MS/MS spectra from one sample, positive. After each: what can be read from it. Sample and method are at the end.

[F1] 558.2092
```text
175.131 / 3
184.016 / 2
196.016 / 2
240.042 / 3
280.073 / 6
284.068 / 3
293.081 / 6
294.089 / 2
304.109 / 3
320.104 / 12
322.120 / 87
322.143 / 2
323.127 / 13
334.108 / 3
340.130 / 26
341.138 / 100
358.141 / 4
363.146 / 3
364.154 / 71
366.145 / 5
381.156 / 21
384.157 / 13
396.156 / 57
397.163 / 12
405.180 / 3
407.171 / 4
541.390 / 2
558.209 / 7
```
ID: Losses from the precursor: C6H10O5 to 396.156. It comes off at 480 s.

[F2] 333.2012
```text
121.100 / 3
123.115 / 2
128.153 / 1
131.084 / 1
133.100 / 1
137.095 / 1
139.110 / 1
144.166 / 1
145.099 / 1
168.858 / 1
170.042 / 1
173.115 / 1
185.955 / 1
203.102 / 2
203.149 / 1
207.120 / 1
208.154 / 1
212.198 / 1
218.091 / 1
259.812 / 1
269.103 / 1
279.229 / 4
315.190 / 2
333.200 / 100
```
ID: Tentative composition C18H30NaO4+. Another ion of the same compound would help confirm this. It comes off at 481 s.

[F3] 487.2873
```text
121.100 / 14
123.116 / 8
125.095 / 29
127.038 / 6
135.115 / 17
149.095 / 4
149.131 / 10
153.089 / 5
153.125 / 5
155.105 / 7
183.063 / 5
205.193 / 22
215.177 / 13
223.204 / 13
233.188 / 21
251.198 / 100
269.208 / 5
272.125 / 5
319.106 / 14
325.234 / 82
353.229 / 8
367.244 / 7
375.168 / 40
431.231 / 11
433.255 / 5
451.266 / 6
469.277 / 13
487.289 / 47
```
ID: Losses from the precursor: C6H10O5 to 325.234. Fragments with one fitting formula: 155.105 C9H15O2+, 149.131 C11H17+, 135.115 C10H15+, 127.038 C6H7O3+, 125.095 C8H13O+, 123.116 C9H15+, 121.100 C9H13+. It comes off at 483 s.

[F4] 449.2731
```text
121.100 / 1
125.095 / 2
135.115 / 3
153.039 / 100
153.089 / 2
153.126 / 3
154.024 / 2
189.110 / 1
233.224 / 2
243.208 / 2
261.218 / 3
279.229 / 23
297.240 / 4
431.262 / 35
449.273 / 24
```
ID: Formula candidates: C23H37N4O5+ (score 0.55, explains 100%). Top candidate: [M+H]+ of C23H36N4O5. If C23H37N4O5+: assigned ions: 431.262 C23H35N4O4+, 279.229 C18H31O2+, 153.039 C5H5N4O2+. Losses from the precursor: H2O to 431.262. It comes off at 486 s.

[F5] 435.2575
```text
125.095 / 3
135.116 / 2
141.090 / 1
153.039 / 100 [C5H5N4O2+]
153.090 / 2
154.023 / 3
203.126 / 2
205.193 / 2
215.178 / 1
233.188 / 2
251.198 / 16 [C16H27O2+]
283.224 / 3
403.230 / 24 [C21H31N4O4+]
435.257 / 37 [precursor]
```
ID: Tentative composition C22H35N4O5+. It comes off at 487 s.

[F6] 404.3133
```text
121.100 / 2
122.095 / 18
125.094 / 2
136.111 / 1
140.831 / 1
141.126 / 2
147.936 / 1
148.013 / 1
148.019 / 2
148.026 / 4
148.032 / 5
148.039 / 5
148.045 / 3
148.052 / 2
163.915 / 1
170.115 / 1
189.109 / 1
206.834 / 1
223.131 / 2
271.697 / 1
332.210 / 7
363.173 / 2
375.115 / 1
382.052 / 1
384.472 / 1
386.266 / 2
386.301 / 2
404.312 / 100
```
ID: Tentative composition C25H42NO3+. It comes off at 488 s.

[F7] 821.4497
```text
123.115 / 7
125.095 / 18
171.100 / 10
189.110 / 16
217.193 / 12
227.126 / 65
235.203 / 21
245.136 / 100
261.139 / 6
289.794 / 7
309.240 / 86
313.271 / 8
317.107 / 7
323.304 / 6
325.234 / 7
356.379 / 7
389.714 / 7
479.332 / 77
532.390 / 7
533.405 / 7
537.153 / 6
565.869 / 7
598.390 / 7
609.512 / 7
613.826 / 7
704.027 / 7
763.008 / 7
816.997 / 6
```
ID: Fragments with one fitting formula: 171.100 C9H15O3+, 125.095 C8H13O+, 123.115 C9H15+. It comes off at 489 s.

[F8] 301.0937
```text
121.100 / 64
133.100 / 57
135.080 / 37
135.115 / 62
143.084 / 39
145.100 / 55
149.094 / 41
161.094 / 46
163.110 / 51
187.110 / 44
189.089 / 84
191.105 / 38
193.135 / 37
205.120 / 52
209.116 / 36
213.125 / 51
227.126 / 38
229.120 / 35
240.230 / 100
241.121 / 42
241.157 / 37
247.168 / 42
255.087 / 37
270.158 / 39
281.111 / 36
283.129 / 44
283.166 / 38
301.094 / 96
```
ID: Fragments with one fitting formula: 163.110 C11H15O+, 149.094 C10H13O+, 145.100 C11H13+, 143.084 C11H11+, 135.115 C10H15+, 135.080 C9H11O+, 133.100 C10H13+, 121.100 C9H13+. It comes off at 492 s.

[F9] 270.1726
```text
140.106 / 1
158.048 / 99
210.219 / 3
214.110 / 54 [C8H16N5S+]
216.171 / 1
229.234 / 1
242.152 / 1
252.202 / 2
266.156 / 1
270.172 / 100 [precursor]
```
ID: Likely formula C12H23N5S ([M+H]+, ion C12H24N5S+). It comes off at 494 s.
Ranked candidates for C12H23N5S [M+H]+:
  CSc1nc(NCC(C)C)nc(NCC(C)C)n1, p=0.07
  CSc1nc(NC(C)(C)C)nc(NC(C)(C)C)n1, p=0.06
  none of these, p=0.87

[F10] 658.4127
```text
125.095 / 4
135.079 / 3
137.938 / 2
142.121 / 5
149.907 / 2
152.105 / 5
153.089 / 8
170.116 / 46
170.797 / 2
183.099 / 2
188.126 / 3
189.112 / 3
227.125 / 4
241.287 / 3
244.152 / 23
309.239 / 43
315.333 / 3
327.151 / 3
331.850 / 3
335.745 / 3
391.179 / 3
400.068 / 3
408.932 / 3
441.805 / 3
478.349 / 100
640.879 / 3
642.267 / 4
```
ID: Formula candidates: C34H60NO11+ (score 0.12, explains 72%). Losses from the precursor: C6H12O6 to 478.349. Fragments with one fitting formula: 170.116 C9H16NO2+, 142.121 C8H16NO+. It comes off at 494 s.

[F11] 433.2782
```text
121.100 / 1
136.061 / 5
137.045 / 100 [C5H5N4O+]
141.126 / 2
279.229 / 2
415.267 / 13 [C23H35N4O3+]
433.276 / 35 [precursor]
```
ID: Tentative composition C23H37N4O4+. It comes off at 495 s.

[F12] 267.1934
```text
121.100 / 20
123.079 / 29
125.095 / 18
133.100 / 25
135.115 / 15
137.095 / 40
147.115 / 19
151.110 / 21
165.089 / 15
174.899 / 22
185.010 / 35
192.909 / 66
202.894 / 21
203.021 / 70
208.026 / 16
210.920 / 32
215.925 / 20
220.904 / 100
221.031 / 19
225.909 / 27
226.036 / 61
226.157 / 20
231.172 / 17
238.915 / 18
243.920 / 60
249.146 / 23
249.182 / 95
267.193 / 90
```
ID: Likely formula C16H26O3 ([M+H]+, ion C16H27O3+). Some main peaks are unassigned, so the spectrum may be mixed. It comes off at 495 s.

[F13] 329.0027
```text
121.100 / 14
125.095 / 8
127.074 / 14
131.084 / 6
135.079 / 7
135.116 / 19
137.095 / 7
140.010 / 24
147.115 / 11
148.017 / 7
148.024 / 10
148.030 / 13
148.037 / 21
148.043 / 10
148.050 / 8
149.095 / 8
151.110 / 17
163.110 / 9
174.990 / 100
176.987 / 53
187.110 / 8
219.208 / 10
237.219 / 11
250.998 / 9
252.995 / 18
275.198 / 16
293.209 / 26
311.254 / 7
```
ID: Fragments with one fitting formula: 127.074 C7H11O2+, 125.095 C8H13O+, 121.100 C9H13+. It comes off at 496 s.

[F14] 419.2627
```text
124.038 / 2
125.095 / 4 [C8H13O+]
136.111 / 5 [C9H14N+]
137.045 / 100 [C5H5N4O+]
137.114 / 4
147.116 / 2
149.022 / 9 [C8H5O3+]
149.095 / 3
165.126 / 3
173.131 / 2
194.145 / 1
218.030 / 2
222.898 / 1
251.198 / 7 [C16H27O2+]
269.723 / 2
285.990 / 2
295.034 / 2
309.121 / 2
347.179 / 6
383.157 / 6
383.239 / 4
387.166 / 2
387.236 / 54 [C21H31N4O3+]
387.265 / 2
401.186 / 3
401.229 / 2
410.296 / 2
419.263 / 59 [precursor]
```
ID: Likely formula C22H34N4O4 ([M+H]+, ion C22H35N4O4+). It comes off at 496 s.

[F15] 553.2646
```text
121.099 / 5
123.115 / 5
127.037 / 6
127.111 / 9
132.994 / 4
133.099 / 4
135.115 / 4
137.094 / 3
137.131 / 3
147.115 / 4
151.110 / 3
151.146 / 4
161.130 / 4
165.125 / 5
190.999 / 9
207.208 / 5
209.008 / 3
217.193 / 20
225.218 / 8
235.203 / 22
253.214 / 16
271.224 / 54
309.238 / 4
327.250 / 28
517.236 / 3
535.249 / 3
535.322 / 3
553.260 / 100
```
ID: Fragments with one fitting formula: 151.110 C10H15O+, 137.131 C10H17+, 137.094 C9H13O+, 127.111 C8H15O+. It comes off at 499 s.

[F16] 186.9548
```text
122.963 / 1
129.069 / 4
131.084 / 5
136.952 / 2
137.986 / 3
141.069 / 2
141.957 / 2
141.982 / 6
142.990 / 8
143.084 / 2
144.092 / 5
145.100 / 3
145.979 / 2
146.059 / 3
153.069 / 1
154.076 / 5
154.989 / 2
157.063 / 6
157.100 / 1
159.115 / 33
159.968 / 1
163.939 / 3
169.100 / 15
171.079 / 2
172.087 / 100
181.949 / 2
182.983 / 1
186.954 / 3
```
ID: Likely inorganic or metal-containing ion. This scan alone may not settle the call. It comes off at 499 s.

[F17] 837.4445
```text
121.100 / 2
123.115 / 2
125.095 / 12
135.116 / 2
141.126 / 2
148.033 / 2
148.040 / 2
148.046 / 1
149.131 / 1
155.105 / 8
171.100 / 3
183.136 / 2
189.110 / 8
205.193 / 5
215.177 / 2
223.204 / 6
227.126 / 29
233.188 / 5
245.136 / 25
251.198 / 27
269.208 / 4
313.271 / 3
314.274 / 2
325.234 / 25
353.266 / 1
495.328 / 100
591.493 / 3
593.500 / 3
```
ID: Fragments with one fitting formula: 155.105 C9H15O2+, 125.095 C8H13O+. It comes off at 499 s.

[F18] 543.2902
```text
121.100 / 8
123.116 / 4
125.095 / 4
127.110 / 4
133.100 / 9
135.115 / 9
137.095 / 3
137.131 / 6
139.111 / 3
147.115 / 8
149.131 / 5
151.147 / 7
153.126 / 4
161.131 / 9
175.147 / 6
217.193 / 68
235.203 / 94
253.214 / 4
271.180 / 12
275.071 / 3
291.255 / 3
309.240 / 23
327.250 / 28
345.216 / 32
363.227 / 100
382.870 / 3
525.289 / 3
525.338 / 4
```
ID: Formula candidates: C24H48O11P+ (score 0.22, explains 98%). Losses from the precursor: C6H12O6 to 363.227. Fragments with one fitting formula: 161.131 C12H17+, 151.147 C11H19+, 149.131 C11H17+, 147.115 C11H15+, 137.131 C10H17+, 135.115 C10H15+, 133.100 C10H13+, 121.100 C9H13+. It comes off at 500 s.

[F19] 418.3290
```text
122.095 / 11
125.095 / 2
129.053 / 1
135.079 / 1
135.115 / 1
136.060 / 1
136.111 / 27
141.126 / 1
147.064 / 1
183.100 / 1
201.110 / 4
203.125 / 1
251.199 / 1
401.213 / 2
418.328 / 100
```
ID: Formula candidates: C26H44NO3+ (score 0.78, explains 72%). If C26H44NO3+: peaks explained: 136.111 C9H14N+, 129.053 C6H9O3+, 125.095 C8H13O+, 122.095 C8H12N+. It comes off at 501 s.

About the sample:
Acquired on: Orbitrap Fusion
Preparation in this study: Positive mode LC-MS/MS on an Orbitrap Fusion; MS2 acquisition.
Run details: method: positive mode, MS2, Orbitrap Fusion
Study: DOM Interlab-LCMS 2021 - lab20
Accession: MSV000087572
